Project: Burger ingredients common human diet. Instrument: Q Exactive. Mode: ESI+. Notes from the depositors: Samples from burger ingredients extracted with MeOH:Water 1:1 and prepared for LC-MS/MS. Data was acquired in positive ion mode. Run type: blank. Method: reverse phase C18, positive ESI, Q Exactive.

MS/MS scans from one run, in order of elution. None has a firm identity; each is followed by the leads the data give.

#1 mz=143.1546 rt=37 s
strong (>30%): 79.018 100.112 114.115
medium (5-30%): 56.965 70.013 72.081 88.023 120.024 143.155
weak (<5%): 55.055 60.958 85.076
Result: Composition C8H19N2+; not identified further. This scan alone may not settle the call.
Fragment ions: 143.155 C8H19N2+ (precursor); 100.112 C6H14N+; 85.076 C4H9N2+; 72.081 C4H10N+

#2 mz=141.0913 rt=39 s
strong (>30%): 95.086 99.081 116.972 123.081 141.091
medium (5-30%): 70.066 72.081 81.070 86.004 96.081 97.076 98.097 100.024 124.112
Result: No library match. Formula: undetermined. Precursor loses H2O to 123.081, C2H2O to 99.081, CH2O2 to 95.086.

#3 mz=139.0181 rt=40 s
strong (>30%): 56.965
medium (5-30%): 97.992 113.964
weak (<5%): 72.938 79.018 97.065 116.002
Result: Likely inorganic or metal-containing ion.

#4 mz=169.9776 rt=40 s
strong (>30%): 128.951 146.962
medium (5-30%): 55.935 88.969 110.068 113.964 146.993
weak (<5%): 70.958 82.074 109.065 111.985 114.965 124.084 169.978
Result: Likely inorganic or metal-containing ion.

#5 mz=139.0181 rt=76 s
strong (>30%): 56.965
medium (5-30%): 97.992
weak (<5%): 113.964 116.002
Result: Likely inorganic or metal-containing ion.

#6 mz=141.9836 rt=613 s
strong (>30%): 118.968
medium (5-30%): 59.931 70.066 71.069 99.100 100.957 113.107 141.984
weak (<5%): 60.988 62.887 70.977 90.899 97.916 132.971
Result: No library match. Formula: undetermined.
